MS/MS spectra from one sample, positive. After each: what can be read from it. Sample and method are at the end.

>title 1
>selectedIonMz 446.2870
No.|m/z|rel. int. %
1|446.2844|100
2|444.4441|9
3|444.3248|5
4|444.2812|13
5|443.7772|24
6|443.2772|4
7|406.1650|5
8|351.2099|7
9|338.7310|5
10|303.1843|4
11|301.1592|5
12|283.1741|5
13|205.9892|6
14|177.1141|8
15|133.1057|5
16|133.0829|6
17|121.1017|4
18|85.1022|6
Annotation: By mass alone: 85.1022 C6H13+. RT = 6.5 min

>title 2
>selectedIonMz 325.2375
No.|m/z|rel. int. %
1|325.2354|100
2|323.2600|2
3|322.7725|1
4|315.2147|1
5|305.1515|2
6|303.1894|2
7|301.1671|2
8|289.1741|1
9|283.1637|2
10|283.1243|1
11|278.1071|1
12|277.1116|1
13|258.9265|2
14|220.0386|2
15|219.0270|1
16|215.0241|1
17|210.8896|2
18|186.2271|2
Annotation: The ion is C17H34NaO4+. Another ion of the same compound would help confirm this. RT = 6.5 min

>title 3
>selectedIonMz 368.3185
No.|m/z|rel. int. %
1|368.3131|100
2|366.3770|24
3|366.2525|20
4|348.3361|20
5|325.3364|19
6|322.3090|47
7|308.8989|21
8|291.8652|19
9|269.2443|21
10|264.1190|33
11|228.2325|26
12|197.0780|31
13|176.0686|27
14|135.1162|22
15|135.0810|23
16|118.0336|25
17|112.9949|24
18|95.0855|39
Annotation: Ion formula probably C22H42NO3+. RT = 6.6 min

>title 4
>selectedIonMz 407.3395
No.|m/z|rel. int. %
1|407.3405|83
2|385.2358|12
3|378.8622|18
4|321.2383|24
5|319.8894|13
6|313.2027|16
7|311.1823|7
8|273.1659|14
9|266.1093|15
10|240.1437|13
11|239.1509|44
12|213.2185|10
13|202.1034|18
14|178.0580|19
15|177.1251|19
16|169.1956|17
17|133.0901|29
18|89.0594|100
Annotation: [M+H]+ of C22H46O6; a weak lead is Laureth-5, CCCCCCCCCCCCOCCOCCOCCOCCOCCO or something close to it. RT = 6.7 min

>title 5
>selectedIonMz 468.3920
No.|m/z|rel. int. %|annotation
1|468.3896|46|C24H54NO7+ precursor
2|453.3712|6|
3|452.3683|29|
4|451.3630|100|C24H51O7+ loss of NH3
5|284.1774|4|
6|283.1751|7|C12H27O7+
7|257.2480|6|C16H33O2+
8|177.1102|7|
9|133.0868|11|
10|89.0592|10|
Annotation: [M+NH4]+ of C24H50O7; a weak lead is Hexaethylene glycol monododecyl ether, CCCCCCCCCCCCOCCOCCOCCOCCOCCOCCO or something close to it. Likely class: Organooxygen compounds. RT = 6.7 min.
Possible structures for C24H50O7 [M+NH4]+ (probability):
Hexaethylene glycol monododecyl ether, CCCCCCCCCCCCOCCOCCOCCOCCOCCOCCO (0.70)
other (0.30)

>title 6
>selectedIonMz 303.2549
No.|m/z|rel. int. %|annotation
1|301.1719|22|
2|286.2436|35|
3|285.2432|100|C17H33O3+ loss of H2O
4|285.1646|14|
5|283.1577|18|
6|266.1522|12|
7|265.1660|9|
8|245.1049|8|
9|229.2258|15|
10|218.1017|8|
11|212.2088|16|
12|211.2050|83|C14H27O+ loss of C3H8O3
13|193.1919|10|
14|150.9830|13|
15|113.1337|10|C8H17+
16|109.0984|12|
17|97.1071|9|
18|95.0830|19|
Annotation: Probably MG 14:0, C17H34O4, as [M+H]+. This scan alone may not settle the call. RT = 6.5 min

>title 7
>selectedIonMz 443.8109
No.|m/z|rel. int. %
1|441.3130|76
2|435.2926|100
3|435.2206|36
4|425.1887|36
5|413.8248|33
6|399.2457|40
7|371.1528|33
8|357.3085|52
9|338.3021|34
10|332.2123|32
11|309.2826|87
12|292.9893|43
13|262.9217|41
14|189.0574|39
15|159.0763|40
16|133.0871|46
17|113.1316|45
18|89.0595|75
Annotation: By mass alone: 113.1316 C8H17+, 89.0595 C4H9O2+. Commonly read as 89.0595 (polyethylene glycol unit), though other structures fit. RT = 6.6 min

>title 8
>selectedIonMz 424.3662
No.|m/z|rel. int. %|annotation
1|408.3405|19|
2|407.3374|100|C22H47O6+ loss of NH3
3|404.8530|4|
4|397.1655|6|
5|369.3274|4|
6|363.3077|5|C20H43O5+ loss of C2H7NO
7|350.9884|4|
8|333.2030|4|
9|311.2067|9|
10|277.0086|4|
11|259.0504|4|
12|239.2351|6|
13|239.1519|11|C10H23O6+
14|213.2205|5|C14H29O+
15|195.1261|4|
16|170.2008|5|
17|133.0817|5|
18|99.1176|6|C7H15+
Annotation: [M+NH4]+ of C22H46O6; a weak lead is Laureth-5, CCCCCCCCCCCCOCCOCCOCCOCCOCCO or something close to it. RT = 6.7 min.
Possible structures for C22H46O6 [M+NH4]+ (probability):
Laureth-5, CCCCCCCCCCCCOCCOCCOCCOCCOCCO (0.60)
other (0.40)

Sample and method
Organism: Homo sapiens
Instrument: maXis
This injection: method: C18 reverse phase, ESI positive, maXis; extract: ethanol-water 1:1; material: facial skin swab; clinical group: healthy
Project: Shiseido skin samples
Accession: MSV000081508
